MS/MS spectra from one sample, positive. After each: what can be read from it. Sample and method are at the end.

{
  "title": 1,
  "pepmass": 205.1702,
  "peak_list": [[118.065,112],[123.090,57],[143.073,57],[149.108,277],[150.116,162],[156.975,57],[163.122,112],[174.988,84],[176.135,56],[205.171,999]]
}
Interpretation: C13H21N2+; most likely C13H20N2 as [M+H]+. No structure assigned. tR 2.8 min.

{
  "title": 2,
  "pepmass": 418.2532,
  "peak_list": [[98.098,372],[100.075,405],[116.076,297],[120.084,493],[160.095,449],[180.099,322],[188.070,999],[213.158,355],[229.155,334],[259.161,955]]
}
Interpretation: No annotation. tR 3.6 min.

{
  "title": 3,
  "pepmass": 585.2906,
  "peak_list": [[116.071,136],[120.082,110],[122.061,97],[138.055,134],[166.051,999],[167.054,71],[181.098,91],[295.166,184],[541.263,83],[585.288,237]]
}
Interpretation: Small ions: 122.061 C7H8NO+, 120.082 C8H10N+, 116.071 C5H10NO2+. tR 3.7 min.

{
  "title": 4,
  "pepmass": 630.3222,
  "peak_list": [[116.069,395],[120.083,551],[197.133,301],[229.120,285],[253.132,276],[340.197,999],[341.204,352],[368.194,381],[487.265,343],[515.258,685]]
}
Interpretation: Not annotated. tR 3.6 min.

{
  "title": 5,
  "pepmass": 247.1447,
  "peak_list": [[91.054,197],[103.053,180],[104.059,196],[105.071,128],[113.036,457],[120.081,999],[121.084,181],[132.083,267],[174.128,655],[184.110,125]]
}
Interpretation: Best ion formula, uncertain: C14H19N2O2+. (p = 0.57). tR 3.2 min.
Peaks: m/z 91.054 C7H7+; m/z 113.036 C4H5N2O2+; m/z 120.081 C8H10N+; m/z 174.128 C12H16N+ (C2H3NO2 lost)

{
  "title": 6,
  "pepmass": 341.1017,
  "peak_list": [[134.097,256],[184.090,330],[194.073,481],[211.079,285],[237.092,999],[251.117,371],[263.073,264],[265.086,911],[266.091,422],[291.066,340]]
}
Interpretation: Small ions: 134.097 C9H12N+. tR 3.4 min.

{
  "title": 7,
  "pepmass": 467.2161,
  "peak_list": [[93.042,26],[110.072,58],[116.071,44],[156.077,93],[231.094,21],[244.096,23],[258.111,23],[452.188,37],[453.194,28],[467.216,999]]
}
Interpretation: Best ion formula, uncertain: C24H32N2NaO6+. This ion alone may not settle the call. (p = 0.70). tR 3.7 min.
Peaks: m/z 93.042 C3H6N2Na+; m/z 116.071 C5H10NO2+; m/z 258.111 C13H17NNaO3+; m/z 467.216 C24H32N2NaO6+ precursor

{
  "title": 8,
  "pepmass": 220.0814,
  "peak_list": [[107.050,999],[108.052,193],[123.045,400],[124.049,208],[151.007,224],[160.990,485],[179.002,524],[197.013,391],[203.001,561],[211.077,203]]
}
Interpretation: Unassigned. tR 3.3 min.

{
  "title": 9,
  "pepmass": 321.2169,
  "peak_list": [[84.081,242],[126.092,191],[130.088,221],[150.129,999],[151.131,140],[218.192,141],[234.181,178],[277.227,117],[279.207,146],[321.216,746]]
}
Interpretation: C18H29N2O3+; most likely C18H28N2O3 as [M+H]+. No structure assigned. (p = 0.78). tR 3.0 min.
Peaks: m/z 84.081 C5H10N+; m/z 126.092 C7H12NO+; m/z 150.129 C10H16N+; m/z 277.227 C17H29N2O+ (CO2 lost); m/z 279.207 C16H27N2O2+ (C2H2O lost); m/z 321.216 C18H29N2O3+ precursor

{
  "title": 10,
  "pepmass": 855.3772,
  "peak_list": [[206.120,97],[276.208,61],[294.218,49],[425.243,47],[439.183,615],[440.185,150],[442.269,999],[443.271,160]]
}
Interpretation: C44H56N4NaO12+; most likely C22H28N2O6 as [2M+Na]+. No structure assigned. This ion alone may not settle the call. (p = 0.74). tR 3.1 min.
Peaks: m/z 276.208 C16H26N3O+

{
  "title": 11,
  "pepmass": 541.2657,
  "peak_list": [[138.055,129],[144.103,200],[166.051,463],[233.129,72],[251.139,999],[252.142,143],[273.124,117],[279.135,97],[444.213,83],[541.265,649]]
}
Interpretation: Small ions: 144.103 C7H14NO2+. tR 3.7 min.

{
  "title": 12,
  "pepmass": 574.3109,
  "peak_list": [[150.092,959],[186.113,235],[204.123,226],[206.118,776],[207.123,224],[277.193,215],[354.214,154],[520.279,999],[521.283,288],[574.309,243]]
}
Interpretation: Mass differences fit 3 H2O to 520.279. Small ions: 150.092 C9H12NO+. tR 3.2 min.

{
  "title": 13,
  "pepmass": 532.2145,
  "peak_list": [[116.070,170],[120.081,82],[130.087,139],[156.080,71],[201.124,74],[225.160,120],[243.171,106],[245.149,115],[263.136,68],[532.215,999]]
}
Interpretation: Small ions: 156.080 C11H10N+, 130.087 C6H12NO2+, 120.081 C8H10N+, 116.070 C5H10NO2+. Often a marker: 120.081 (phenylalanine immonium); isomers are possible. Formula candidates: C22H34N3O12+ (score 0.17, explains 83%). tR 3.6 min.

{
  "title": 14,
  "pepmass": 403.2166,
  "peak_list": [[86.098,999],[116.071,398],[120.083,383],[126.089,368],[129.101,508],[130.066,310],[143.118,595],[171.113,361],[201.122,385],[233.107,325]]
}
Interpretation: Small ions: 130.066 C9H8N+, 116.071 C5H10NO2+. Often a marker: 130.066 (indole methylene); isomers are possible. tR 2.8 min.

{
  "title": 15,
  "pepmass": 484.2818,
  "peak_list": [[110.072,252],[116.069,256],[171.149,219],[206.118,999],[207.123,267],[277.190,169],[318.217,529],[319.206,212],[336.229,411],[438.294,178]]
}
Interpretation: C27H38N3O5+; most likely C27H37N3O5 as [M+H]+. No structure assigned. (p = 0.75). tR 3.7 min.
Peaks: m/z 110.072 C5H8N3+; m/z 171.149 C9H19N2O+; m/z 206.118 C12H16NO2+; m/z 277.190 C16H25N2O2+; m/z 318.217 C18H28N3O2+; m/z 319.206 C23H27O+; m/z 336.229 C18H30N3O3+
Possible structures for C27H37N3O5 [M+H]+ (probability): CC(=O)NCCCCN(CCCNC(=O)CCc1ccc(O)cc1)C(=O)CCc1ccc(O)cc1: 38%; not listed: 62%

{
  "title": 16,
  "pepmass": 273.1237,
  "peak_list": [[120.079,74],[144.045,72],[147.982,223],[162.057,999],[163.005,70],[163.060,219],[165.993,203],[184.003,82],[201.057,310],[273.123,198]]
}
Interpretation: C15H17N2O3+; most likely C15H16N2O3 as [M+H]+. No structure assigned. Some main peaks are unassigned, so the spectrum may be mixed. tR 3.4 min.

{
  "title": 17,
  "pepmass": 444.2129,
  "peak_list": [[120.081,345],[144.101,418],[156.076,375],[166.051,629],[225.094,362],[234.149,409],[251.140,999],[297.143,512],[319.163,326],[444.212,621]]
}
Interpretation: C23H30N3O6+; most likely C23H29N3O6 as [M+H]+. No structure assigned. This scan alone may not settle the call. (p = 0.85). tR 3.5 min.
Peaks: m/z 120.081 C8H10N+; m/z 166.051 C8H8NO3+; m/z 234.149 C14H20NO2+; m/z 251.140 C13H19N2O3+; m/z 444.212 C23H30N3O6+ precursor

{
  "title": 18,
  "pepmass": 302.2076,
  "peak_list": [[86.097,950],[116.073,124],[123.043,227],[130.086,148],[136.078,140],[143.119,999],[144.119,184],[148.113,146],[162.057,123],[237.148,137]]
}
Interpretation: Best ion formula, uncertain: C14H28N3O4+. This scan alone may not settle the call. (p = 0.79). tR 3.0 min.
Peaks: m/z 86.097 C5H12N+; m/z 123.043 C7H7O2+; m/z 130.086 C6H12NO2+; m/z 143.119 C7H15N2O+; m/z 148.113 C10H14N+
Possible structures for C14H27N3O4 [M+H]+ (probability): Gly-Leu-Ile, CCC(C)C(NC(=O)C(CC(C)C)NC(=O)CN)C(=O)O: 11%; Gly-Ile-Ile, CCC(C)C(NC(=O)C(NC(=O)CN)C(C)CC)C(=O)O: 10%; Val-Ala-Ile, CCC(C)C(NC(=O)C(C)NC(=O)C(N)C(C)C)C(=O)O: 9%; Gly-Ile-Leu, CCC(C)C(NC(=O)CN)C(=O)NC(CC(C)C)C(=O)O: 6%; Ala-Val-Ile, CCC(C)C(NC(=O)C(NC(=O)C(C)N)C(C)C)C(=O)O: 4%; not listed: 60%

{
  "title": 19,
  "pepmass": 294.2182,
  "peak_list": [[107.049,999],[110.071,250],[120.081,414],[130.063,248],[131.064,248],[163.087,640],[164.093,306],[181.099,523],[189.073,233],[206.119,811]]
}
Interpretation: Small ions: 120.081 C8H10N+, 110.071 C5H8N3+. Often a marker: 120.081 (phenylalanine immonium), 110.071 (histidine immonium); isomers are possible. Formula candidates: C16H28N3O2+ (score 0.15, explains 47%). tR 3.1 min.

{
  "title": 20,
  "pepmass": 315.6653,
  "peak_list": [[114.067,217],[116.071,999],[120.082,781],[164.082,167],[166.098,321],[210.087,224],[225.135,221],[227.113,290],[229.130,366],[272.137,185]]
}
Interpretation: Unknown. tR 3.5 min.

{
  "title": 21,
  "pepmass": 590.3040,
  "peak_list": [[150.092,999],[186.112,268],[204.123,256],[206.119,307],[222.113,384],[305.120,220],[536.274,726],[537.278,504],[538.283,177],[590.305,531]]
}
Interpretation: Mass differences fit 3 H2O to 536.274. Small ions: 150.092 C9H12NO+. tR 2.9 min.

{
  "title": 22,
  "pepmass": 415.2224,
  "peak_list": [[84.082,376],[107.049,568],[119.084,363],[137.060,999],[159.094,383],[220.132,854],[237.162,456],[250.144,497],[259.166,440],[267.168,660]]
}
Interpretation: Best ion formula, uncertain: C23H31N2O5+. tR 3.7 min.

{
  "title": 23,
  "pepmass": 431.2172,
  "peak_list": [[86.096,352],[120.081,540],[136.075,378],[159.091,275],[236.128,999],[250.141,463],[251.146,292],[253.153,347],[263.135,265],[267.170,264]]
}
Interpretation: Best ion formula, uncertain: C23H31N2O6+. (p = 0.59). tR 3.4 min.
Peaks: m/z 86.096 C5H12N+; m/z 120.081 C8H10N+; m/z 136.075 C8H10NO+; m/z 159.091 C10H11N2+; m/z 236.128 C13H18NO3+; m/z 267.170 C14H23N2O3+

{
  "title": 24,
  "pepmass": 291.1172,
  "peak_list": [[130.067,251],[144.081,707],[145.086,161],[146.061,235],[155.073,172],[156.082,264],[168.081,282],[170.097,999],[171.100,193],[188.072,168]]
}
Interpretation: C15H19N2O2S+; most likely C15H18N2O2S as [M+H]+. No structure assigned. (p = 0.85). tR 3.2 min.
Peaks: m/z 144.081 C10H10N+; m/z 146.061 C9H8NO+; m/z 155.073 C11H9N+•; m/z 156.082 C11H10N+; m/z 168.081 C12H10N+; m/z 170.097 C12H12N+; m/z 188.072 C11H10NO2+
Possible structures for C15H18N2O2S [M+H]+ (probability): CSCCC1NC(C(=O)O)Cc2c1[nH]c1ccccc21 (in silico): 18%; not listed: 82%

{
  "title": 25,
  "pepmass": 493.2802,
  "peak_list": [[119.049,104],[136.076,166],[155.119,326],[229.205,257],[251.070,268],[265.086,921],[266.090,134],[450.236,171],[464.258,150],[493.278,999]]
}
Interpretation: Small ions: 136.076 C8H10NO+. Often a marker: 136.076 (tyrosine immonium); isomers are possible. tR 3.0 min.

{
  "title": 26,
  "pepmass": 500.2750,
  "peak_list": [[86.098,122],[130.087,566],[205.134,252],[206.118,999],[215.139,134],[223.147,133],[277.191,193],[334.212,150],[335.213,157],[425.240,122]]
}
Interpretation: C27H38N3O6+; most likely C27H37N3O6 as [M+H]+. No structure assigned. (p = 0.75). tR 3.2 min.
Peaks: m/z 130.087 C6H12NO2+; m/z 205.134 C12H17N2O+; m/z 206.118 C12H16NO2+; m/z 215.139 C10H19N2O3+; m/z 277.191 C16H25N2O2+; m/z 334.212 C18H28N3O3+; m/z 335.213 C22H27N2O+
Possible structures for C27H37N3O6 [M+H]+ (probability): O=C(CO)NCCCCN(CCCNC(=O)CCc1ccc(O)cc1)C(=O)CCc1ccc(O)cc1 (in silico): 13%; not listed: 87%

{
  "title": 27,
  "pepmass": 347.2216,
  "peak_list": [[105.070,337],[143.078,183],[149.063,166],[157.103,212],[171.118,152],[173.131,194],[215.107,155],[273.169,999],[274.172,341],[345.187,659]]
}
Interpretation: Small ions: 105.070 C8H9+. tR 3.8 min.

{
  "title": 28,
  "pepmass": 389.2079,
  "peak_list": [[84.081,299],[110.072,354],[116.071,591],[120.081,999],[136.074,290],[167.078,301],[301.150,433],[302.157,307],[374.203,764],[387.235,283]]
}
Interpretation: Small ions: 120.081 C8H10N+, 116.071 C5H10NO2+, 84.081 C5H10N+. Often a marker: 120.081 (phenylalanine immonium), 84.081 (lysine or pipecolate immonium); isomers are possible. tR 3.3 min.

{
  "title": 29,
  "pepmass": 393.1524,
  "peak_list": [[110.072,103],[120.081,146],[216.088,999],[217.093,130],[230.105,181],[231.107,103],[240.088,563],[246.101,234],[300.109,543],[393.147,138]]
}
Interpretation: [M+H]+ of C16H20N6O6; best candidate, uncertain: COC(=O)NC(C(=O)OC)C(O)Cc1c(C)nc2n(C)c3nc[nH]c3c(=O)n12. (p = 0.50). tR 2.8 min.
Peaks: m/z 110.072 C5H8N3+; m/z 120.081 C8H10N+; m/z 230.105 C11H12N5O+; m/z 246.101 C13H14N2O3+•; m/z 300.109 C14H14N5O3+ (C2H7NO3 lost)
Possible structures for C16H20N6O6 [M+H]+ (probability): COC(=O)NC(C(=O)OC)C(O)Cc1c(C)nc2n(C)c3nc[nH]c3c(=O)n12: 50%; not listed: 50%

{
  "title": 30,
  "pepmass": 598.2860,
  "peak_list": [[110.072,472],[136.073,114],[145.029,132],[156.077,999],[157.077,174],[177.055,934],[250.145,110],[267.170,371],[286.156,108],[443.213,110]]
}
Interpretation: Small ions: 157.077 C10H9N2+. tR 2.8 min.

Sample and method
Species: Mus musculus
MS platform: maXis
Run details: treatment stage: Treatment; time: day of treatment: d5; material: feces; treatment: drinking water only (control); method: C18 reverse phase, positive ESI LC-MS/MS
